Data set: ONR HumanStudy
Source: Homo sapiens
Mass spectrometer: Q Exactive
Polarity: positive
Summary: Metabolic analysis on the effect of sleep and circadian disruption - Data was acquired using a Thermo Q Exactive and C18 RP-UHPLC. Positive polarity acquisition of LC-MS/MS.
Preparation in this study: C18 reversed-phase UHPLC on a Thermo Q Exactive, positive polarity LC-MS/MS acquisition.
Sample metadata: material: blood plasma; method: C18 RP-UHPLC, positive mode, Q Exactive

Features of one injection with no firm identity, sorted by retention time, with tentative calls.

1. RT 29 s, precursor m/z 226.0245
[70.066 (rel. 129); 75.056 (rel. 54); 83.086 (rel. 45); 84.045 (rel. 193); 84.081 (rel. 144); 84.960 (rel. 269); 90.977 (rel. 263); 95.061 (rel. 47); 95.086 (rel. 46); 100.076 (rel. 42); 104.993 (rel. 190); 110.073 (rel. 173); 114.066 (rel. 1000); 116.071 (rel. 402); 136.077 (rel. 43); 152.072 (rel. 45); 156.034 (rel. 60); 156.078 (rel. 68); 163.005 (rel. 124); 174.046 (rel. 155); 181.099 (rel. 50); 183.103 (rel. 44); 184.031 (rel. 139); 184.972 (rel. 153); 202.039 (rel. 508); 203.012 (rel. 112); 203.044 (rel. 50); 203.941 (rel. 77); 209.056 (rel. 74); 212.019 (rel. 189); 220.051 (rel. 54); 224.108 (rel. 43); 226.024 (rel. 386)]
By mass alone: 75.056 C2H7N2O+.

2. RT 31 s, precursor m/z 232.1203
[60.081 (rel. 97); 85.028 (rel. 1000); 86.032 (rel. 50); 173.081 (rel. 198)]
Ion formula probably C10H18NO5+.
Fragment ions: 173.081: C8H13O4+ (loss of C2H5NO); 85.028: C4H5O2+; 60.081: C3H10N+

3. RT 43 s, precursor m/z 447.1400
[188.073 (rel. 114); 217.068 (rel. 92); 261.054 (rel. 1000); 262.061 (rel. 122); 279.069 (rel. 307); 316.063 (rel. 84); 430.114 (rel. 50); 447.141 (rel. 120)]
Ranked ion formulas (unconfirmed): C18H27N2O9S+ (91% of fragment height).

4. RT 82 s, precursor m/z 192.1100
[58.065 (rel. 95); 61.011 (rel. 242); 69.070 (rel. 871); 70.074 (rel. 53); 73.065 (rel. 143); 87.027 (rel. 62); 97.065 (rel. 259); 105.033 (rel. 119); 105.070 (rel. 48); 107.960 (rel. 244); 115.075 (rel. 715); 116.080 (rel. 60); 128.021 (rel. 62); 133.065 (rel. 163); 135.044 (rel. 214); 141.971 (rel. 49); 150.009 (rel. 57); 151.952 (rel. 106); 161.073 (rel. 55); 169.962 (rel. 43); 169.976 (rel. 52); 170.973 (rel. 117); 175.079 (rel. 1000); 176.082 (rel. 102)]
By mass alone: 69.070 C5H9+, 58.065 C3H8N+.

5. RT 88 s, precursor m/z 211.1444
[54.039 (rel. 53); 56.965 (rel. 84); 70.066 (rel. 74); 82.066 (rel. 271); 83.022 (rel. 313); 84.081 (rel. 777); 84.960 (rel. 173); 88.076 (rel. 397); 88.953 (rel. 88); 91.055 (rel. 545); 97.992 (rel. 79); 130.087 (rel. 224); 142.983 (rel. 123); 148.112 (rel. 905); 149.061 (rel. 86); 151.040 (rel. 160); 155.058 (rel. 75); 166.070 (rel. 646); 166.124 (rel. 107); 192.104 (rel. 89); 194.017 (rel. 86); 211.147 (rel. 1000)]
Losses from the precursor: CH3NO to 166.124. By mass alone: 148.112 C10H14N+, 130.087 C6H12NO2+, 91.055 C7H7+, 88.076 C4H10NO+, 84.081 C5H10N+, 82.066 C5H8N+, 70.066 C4H8N+. Possible markers: 91.055 (benzyl or tropylium), 84.081 (lysine or pipecolate immonium).

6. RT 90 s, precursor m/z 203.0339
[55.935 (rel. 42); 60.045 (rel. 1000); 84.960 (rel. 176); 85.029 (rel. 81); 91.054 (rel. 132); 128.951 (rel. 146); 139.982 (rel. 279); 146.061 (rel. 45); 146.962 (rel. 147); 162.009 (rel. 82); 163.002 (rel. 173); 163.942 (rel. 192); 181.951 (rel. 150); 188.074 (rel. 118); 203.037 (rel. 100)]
By mass alone: 85.029 C4H5O2+, 60.045 C2H6NO+.

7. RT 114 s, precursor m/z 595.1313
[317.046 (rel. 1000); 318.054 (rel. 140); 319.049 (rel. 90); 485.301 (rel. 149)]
Ranked ion formulas (unconfirmed): C26H27O16+ (57% of fragment height).

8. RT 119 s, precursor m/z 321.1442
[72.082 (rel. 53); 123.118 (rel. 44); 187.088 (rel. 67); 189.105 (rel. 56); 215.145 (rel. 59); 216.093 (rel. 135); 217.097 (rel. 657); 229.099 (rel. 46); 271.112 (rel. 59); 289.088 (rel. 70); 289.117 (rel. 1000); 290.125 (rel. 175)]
Losses from the precursor: CH4O to 289.117. By mass alone: 72.082 C4H10N+.

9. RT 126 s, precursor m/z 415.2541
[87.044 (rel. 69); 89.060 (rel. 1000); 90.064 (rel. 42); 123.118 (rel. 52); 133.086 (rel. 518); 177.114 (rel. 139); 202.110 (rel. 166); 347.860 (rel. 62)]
[M+H]+ of C18H38O10, probably Nonaethylene glycol, OCCOCCOCCOCCOCCOCCOCCOCCOCCO. Likely class: Organooxygen compounds.
Fragment ions: 133.086: C6H13O3+; 123.118: C9H15+; 89.060: C4H9O2+; 87.044: C4H7O2+
Structure candidates for C18H38O10 [M+H]+, most likely first: Nonaethylene glycol, OCCOCCOCCOCCOCCOCCOCCOCCOCCO 0.90; something else 0.10

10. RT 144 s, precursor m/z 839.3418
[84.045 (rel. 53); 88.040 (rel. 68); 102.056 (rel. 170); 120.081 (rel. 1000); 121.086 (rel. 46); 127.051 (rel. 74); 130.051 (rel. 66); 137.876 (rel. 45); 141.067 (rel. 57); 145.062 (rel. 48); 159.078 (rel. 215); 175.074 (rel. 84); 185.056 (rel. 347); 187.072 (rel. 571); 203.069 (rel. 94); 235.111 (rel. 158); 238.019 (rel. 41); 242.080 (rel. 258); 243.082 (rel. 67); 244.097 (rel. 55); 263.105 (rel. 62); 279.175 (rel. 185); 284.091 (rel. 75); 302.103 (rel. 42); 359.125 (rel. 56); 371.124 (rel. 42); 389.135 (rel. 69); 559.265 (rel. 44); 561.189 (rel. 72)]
By mass alone: 130.051 C5H8NO3+, 120.081 C8H10N+, 102.056 C4H8NO2+, 88.040 C3H6NO2+, 84.045 C4H6NO+. Possible markers: 120.081 (phenylalanine immonium).

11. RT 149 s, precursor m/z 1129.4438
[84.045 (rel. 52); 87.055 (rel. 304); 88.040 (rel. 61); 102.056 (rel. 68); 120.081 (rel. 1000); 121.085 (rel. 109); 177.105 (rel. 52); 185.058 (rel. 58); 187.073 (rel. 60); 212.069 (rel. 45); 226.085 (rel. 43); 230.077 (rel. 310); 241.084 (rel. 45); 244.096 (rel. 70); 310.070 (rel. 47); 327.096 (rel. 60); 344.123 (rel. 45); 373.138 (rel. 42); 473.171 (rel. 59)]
By mass alone: 120.081 C8H10N+, 102.056 C4H8NO2+, 88.040 C3H6NO2+, 87.055 C3H7N2O+, 84.045 C4H6NO+. Possible markers: 120.081 (phenylalanine immonium).

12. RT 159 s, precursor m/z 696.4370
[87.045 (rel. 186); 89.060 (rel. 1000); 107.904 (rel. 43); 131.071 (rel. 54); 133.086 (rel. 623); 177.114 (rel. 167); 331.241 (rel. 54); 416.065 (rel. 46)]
[M+NH4]+ of C30H62O16, probably HO-PEG15-OH, OCCOCCOCCOCCOCCOCCOCCOCCOCCOCCOCCOCCOCCOCCOCCO. Likely class: Organooxygen compounds.
Fragment ions: 331.241: C25H31+; 177.114: C11H15NO+•; 133.086: C6H13O3+; 131.071: C6H11O3+; 89.060: C4H9O2+; 87.045: C4H7O2+
Structure candidates for C30H62O16 [M+NH4]+, most likely first: HO-PEG15-OH, OCCOCCOCCOCCOCCOCCOCCOCCOCCOCCOCCOCCOCCOCCOCCO 0.89; something else 0.11

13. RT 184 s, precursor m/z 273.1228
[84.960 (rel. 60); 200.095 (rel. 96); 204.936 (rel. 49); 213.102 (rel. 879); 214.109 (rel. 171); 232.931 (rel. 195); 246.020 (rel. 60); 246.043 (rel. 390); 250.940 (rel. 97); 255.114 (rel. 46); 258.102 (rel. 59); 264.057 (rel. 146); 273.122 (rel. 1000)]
Ion formula probably C15H17N2O3+.
Fragment ions: 273.122: precursor; 255.114: C15H15N2O2+ (loss of H2O); 214.109: C13H14N2O+•; 213.102: C13H13N2O+ (loss of C2H4O2); 200.095: C12H12N2O+•

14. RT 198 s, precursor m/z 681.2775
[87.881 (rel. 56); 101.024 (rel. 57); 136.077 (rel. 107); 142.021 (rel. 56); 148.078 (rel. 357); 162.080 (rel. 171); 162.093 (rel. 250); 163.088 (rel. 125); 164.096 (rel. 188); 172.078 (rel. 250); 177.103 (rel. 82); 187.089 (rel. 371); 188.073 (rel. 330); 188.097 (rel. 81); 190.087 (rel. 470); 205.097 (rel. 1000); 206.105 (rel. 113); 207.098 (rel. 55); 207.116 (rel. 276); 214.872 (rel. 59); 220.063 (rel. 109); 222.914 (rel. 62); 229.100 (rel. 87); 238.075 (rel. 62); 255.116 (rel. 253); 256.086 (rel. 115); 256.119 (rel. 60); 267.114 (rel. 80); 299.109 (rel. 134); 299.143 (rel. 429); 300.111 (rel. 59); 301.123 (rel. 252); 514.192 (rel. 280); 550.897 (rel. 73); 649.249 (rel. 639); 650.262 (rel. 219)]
Losses from the precursor: CH4O to 649.249. By mass alone: 101.024 C4H5O3+.

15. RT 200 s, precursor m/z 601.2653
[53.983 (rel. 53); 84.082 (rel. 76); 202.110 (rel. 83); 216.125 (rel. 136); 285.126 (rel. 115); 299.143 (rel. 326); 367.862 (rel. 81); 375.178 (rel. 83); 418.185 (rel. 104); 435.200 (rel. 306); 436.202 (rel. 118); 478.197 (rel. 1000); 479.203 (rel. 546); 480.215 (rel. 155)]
Ion C33H37N4O7+, likely [M+H]+ of C33H36N4O7; structure open. Likely class: Tetrapyrroles and derivatives. A better scan would help confirm this.
Fragment ions: 479.203: C26H29N3O6+•; 478.197: C26H28N3O6+; 435.200: C21H29N3O7+•; 418.185: C22H28NO7+; 299.143: C22H19O+; 216.125: C13H16N2O+•; 84.082: C5H10N+
Structure candidates for C33H36N4O7 [M+H]+, most likely first: C=CC1=C(C)C(=Cc2[nH]c(Cc3[nH]c(C=C4NC(=O)C(C)=C4C=C)c(C)c3CCC(=O)O)c(CCC(=O)O)c2C)[NH+]([O-])C1=O 0.04; C=CC1=C(C)C(=Cc2[nH]c(Cc3[nH]c(C4OC45NC(=O)C(C)=C5C=C)c(C)c3CCC(=O)O)c(CCC(=O)O)c2C)NC1=O 0.03; C=CC1=C(C)C(=Cc2[nH]c(Cc3[nH]c(C=C4NC(=O)C(C)=C4C4CO4)c(C)c3CCC(=O)O)c(CCC(=O)O)c2C)NC1=O (in silico) 0.03; something else 0.90
